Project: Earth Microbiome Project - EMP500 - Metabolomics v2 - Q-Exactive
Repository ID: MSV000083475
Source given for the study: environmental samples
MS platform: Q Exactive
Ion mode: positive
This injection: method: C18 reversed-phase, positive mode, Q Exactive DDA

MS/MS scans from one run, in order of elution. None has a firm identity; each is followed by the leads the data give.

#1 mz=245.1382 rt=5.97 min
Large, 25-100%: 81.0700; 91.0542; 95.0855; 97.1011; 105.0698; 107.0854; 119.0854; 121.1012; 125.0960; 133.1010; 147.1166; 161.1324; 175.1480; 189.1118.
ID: The ion is C12H21O5+. This scan alone may not settle the call.
Peak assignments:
- m/z 81.0700 C6H9+ loss of C6H12O5
- m/z 91.0542 C7H7+ loss of C5H14O5
- m/z 95.0855 C7H11+ loss of C5H10O5
- m/z 97.1011 C7H13+ loss of C5H8O5
- m/z 105.0698 C8H9+ loss of C4H12O5
- m/z 107.0854 C8H11+ loss of C4H10O5
- m/z 119.0854 C9H11+ loss of C3H10O5
- m/z 121.1012 C9H13+ loss of C3H8O5
- m/z 125.0960 C8H13O+ loss of C4H8O4
- m/z 133.1010 C10H13+ loss of C2H8O5
- m/z 147.1166 C11H15+ loss of CH6O5
- m/z 189.1118 C9H17O4+ loss of C3H4O

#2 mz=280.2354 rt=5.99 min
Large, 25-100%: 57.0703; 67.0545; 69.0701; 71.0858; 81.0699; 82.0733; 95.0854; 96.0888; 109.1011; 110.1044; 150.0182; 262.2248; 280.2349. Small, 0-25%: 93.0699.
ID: The ion is C18H31O2+. The selected precursor is its M+1 isotope peak.

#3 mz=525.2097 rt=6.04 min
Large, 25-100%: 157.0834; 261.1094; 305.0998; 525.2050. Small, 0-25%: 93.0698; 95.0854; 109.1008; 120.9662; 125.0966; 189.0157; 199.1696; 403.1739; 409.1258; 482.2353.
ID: Formula candidates: C27H34NaO9+ (score 0.27, explains 83%). Fragments with one fitting formula: 109.1008 C8H13+, 95.0854 C7H11+, 93.0698 C7H9+.

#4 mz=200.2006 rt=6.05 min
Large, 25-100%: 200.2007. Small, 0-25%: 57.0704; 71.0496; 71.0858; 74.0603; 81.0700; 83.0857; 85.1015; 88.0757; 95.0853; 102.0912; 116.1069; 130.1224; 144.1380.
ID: Likely Dodecanamide, CCCCCCCCCCCC(N)=O or a close isomer (C12H25NO, [M+H]+).
Chance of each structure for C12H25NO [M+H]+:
- 0.76 Dodecanamide, CCCCCCCCCCCC(N)=O
- 0.24 other
Peak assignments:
- m/z 57.0704 C4H9+ loss of C8H17NO
- m/z 71.0496 C4H7O+ loss of C8H19N
- m/z 71.0858 C5H11+ loss of C7H15NO
- m/z 74.0603 C3H8NO+ loss of C9H18
- m/z 85.1015 C6H13+ loss of C6H13NO
- m/z 88.0757 C4H10NO+ loss of C8H16
- m/z 102.0912 C5H12NO+ loss of C7H14
- m/z 116.1069 C6H14NO+ loss of C6H12
- m/z 130.1224 C7H16NO+ loss of C5H10
- m/z 144.1380 C8H18NO+ loss of C4H8
- m/z 200.2007 C12H26NO+ precursor

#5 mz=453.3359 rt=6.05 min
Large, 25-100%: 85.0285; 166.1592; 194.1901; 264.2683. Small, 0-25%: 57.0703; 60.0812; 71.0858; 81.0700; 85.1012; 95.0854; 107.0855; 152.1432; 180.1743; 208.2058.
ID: Best ion formula, uncertain: C30H45O3+.
Peak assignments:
- m/z 57.0703 C4H9+
- m/z 71.0858 C5H11+
- m/z 81.0700 C6H9+
- m/z 85.0285 C4H5O2+
- m/z 85.1012 C6H13+
- m/z 95.0854 C7H11+
- m/z 107.0855 C8H11+

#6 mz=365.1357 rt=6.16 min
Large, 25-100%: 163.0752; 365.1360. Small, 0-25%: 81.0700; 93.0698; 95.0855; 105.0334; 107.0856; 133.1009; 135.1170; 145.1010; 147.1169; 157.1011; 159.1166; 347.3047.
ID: C20H22NaO5+; most likely C20H22O5 as [M+Na]+. No structure assigned. This scan alone may not settle the call.
Peak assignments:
- m/z 81.0700 C6H9+
- m/z 93.0698 C7H9+
- m/z 95.0855 C7H11+
- m/z 105.0334 C7H5O+
- m/z 107.0856 C8H11+
- m/z 133.1009 C10H13+
- m/z 135.1170 C10H15+
- m/z 145.1010 C11H13+
- m/z 147.1169 C11H15+
- m/z 157.1011 C12H13+
- m/z 159.1166 C12H15+
- m/z 163.0752 C10H11O2+
- m/z 365.1360 C20H22NaO5+ precursor

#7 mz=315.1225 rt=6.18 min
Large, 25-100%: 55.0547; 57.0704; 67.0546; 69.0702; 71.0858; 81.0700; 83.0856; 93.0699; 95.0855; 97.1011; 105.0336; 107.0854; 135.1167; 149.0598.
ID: Best ion formula, uncertain: C18H19O5+. This scan alone may not settle the call.
Peak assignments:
- m/z 55.0547 C4H7+
- m/z 57.0704 C4H9+
- m/z 67.0546 C5H7+
- m/z 69.0702 C5H9+
- m/z 71.0858 C5H11+
- m/z 81.0700 C6H9+
- m/z 83.0856 C6H11+
- m/z 93.0699 C7H9+
- m/z 95.0855 C7H11+
- m/z 97.1011 C7H13+
- m/z 105.0336 C7H5O+
- m/z 107.0854 C8H11+
- m/z 135.1167 C10H15+ loss of C8H4O5
- m/z 149.0598 C9H9O2+ loss of C9H10O3

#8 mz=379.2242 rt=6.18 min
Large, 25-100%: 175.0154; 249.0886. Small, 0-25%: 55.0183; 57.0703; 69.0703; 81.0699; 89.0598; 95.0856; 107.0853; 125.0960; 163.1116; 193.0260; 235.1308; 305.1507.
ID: Best ion formula, uncertain: C23H32NaO3+. Another ion of the same compound would help confirm this.
Peak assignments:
- m/z 57.0703 C4H9+
- m/z 69.0703 C5H9+
- m/z 81.0699 C6H9+
- m/z 95.0856 C7H11+
- m/z 163.1116 C11H15O+
- m/z 193.0260 C11H6NaO2+ loss of C12H26O
- m/z 249.0886 C15H14NaO2+ loss of C8H18O
- m/z 305.1507 C19H22NaO2+ loss of C4H10O
